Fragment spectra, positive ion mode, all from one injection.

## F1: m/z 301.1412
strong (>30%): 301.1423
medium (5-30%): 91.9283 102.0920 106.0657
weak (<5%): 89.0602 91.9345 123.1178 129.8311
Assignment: By mass alone: 123.1178 C9H15+, 106.0657 C7H8N+, 89.0602 C4H9O2+. Retention time: 769 s.

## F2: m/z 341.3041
strong (>30%): 71.0864 [C5H11+] 301.1419 341.3057 [C21H41O3+ precursor]
medium (5-30%): 57.0342 [C3H5O+] 57.0708 [C4H9+] 67.0551 [C5H7+] 69.0705 [C5H9+] 81.0706 [C6H9+] 83.0862 [C6H11+] 85.1019 [C6H13+] 95.0862 [C7H11+] 97.1016 [C7H13+] 109.1017 [C8H13+]
weak (<5%): 89.0604
Assignment: Ion formula probably C21H41O3+. Estimated probability 0.79. Retention time: 760 s.

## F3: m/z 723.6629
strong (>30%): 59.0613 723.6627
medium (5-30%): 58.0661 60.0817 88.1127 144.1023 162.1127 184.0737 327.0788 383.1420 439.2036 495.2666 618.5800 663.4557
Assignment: By mass alone: 88.1127 C5H14N+, 60.0817 C3H10N+, 59.0613 C2H7N2+, 58.0661 C3H8N+. Formula candidates: C44H87N2O5+ 0.20. Retention time: 795 s.

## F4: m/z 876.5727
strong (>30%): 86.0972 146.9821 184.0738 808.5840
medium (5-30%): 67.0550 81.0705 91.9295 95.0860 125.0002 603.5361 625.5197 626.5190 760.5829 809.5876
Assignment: By mass alone: 95.0860 C7H11+, 86.0972 C5H12N+, 81.0705 C6H9+, 67.0550 C5H7+. Retention time: 779 s.

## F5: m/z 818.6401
strong (>30%): 184.0738
medium (5-30%): 86.0972 [C5H12N+] 125.0003 760.5859
weak (<5%): 60.0817 185.0777 761.5894
Assignment: Ion formula probably C47H90NNaO6P+. This ion alone may not settle the call. Estimated probability 0.87. Retention time: 782 s.

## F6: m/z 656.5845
strong (>30%): 81.0708 [C6H9+] 95.0863 [C7H11+] 341.3059 [C21H41O3+] 355.2849 [C21H39O4+] 621.5470 [C39H73O5+ (loss of H2O + NH3)] 622.5519
medium (5-30%): 57.0709 [C4H9+] 67.0551 [C5H7+] 69.0708 [C5H9+] 71.0864 [C5H11+] 83.0863 [C6H11+] 85.1021 [C6H13+] 97.1019 [C7H13+] 109.1018 [C8H13+]
Assignment: Ion formula probably C39H78NO6+. Retention time: 767 s.

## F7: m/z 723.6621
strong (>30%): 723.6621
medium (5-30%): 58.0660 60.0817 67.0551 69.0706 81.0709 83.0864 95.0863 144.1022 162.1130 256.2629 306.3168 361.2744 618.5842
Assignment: By mass alone: 95.0863 C7H11+, 83.0864 C6H11+, 81.0709 C6H9+, 69.0706 C5H9+, 67.0551 C5H7+, 60.0817 C3H10N+, 58.0660 C3H8N+. Formula candidates: C44H87N2O5+ 0.44. Retention time: 773 s.

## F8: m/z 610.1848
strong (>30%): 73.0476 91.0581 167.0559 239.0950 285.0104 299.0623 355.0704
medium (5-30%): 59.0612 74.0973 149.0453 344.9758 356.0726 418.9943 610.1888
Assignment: Likely siloxane background ion. Estimated probability 0.95. Retention time: 795 s.

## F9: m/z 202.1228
strong (>30%): 174.0917 [C11H12NO+ (loss of C2H4)] 202.1230 [C13H16NO+ precursor]
weak (<5%): 175.0953
Assignment: [M+H]+ of C13H15NO; best candidate, uncertain: 6-ethoxy-2,4-dimethylquinoline, CCOc1ccc2nc(C)cc(C)c2c1. Estimated probability 0.67. Retention time: 792 s.
Possible structures for C13H15NO [M+H]+ (probability): 6-ethoxy-2,4-dimethylquinoline, CCOc1ccc2nc(C)cc(C)c2c1 (67%); not listed (33%)

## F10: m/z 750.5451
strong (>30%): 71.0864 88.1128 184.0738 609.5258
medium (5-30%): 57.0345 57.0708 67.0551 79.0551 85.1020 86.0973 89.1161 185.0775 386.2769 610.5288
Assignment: Mass differences fit C2H8NO4P to 609.5258. By mass alone: 88.1128 C5H14N+, 86.0973 C5H12N+, 85.1020 C6H13+, 79.0551 C6H7+, 71.0864 C5H11+, 67.0551 C5H7+, 57.0708 C4H9+, 57.0345 C3H5O+. Formula candidates: C43H77NO7P+ 0.40. Retention time: 760 s.

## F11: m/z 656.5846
strong (>30%): 71.0863 [C5H11+] 81.0707 [C6H9+] 95.0862 [C7H11+] 341.3056 [C21H41O3+] 355.2849 [C21H39O4+] 621.5466 [C39H73O5+ (loss of H2O + NH3)] 622.5499
medium (5-30%): 57.0708 [C4H9+] 67.0551 [C5H7+] 83.0863 [C6H11+] 85.1019 [C6H13+] 97.1019 [C7H13+] 109.1017 [C8H13+] 155.1432 [C10H19O+]
Assignment: Ion formula probably C39H78NO6+. Retention time: 784 s.

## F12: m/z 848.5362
strong (>30%): 86.0972 [C5H12N+] 146.9821 [C2H5NaO4P+] 184.0739 780.5513
medium (5-30%): 67.0550 [C5H7+] 71.0736 81.0706 [C6H9+] 95.0865 [C7H11+] 125.0000 185.0772 198.0898 575.5041 597.4871 781.5583
Assignment: Ion formula probably C45H80NNaO10P+. This ion alone may not settle the call. Estimated probability 0.77. Retention time: 763 s.

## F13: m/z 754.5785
strong (>30%): 57.0708 [C4H9+] 59.0613 71.0864 [C5H11+] 85.1019 [C6H13+] 86.0972 [C5H12N+] 88.1128 [C5H14N+] 184.0738 236.1499 362.2771 613.5560 [C41H73O3+]
medium (5-30%): 57.0344 [C3H5O+] 81.0706 [C6H9+] 95.0863 [C7H11+] 614.5585
Assignment: Ion formula probably C43H81NO7P+. Class: Glycerophospholipids. Estimated probability 0.88. Retention time: 796 s.

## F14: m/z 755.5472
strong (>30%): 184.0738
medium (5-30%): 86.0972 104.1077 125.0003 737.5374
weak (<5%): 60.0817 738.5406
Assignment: Mass differences fit H2O to 737.5374. By mass alone: 104.1077 C5H14NO+, 86.0972 C5H12N+. Retention time: 767 s.

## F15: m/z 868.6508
strong (>30%): 184.0737
medium (5-30%): 86.0972 [C5H12N+] 125.0002 [C2H6O4P+] 810.6012 [C46H85NO8P+ (loss of C3H6O)]
weak (<5%): 185.0771 811.6065
Assignment: Ion formula probably C49H91NO9P+. This ion alone may not settle the call. Estimated probability 0.51. Retention time: 780 s.

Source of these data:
Sample origin: Homo sapiens
Acquired on: Q-Exactive
Preparation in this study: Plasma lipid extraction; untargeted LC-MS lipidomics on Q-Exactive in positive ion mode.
Material: plasma
Clinical group: early-stage lung cancer
Method: positive mode LC-MS, Q-Exactive
Study: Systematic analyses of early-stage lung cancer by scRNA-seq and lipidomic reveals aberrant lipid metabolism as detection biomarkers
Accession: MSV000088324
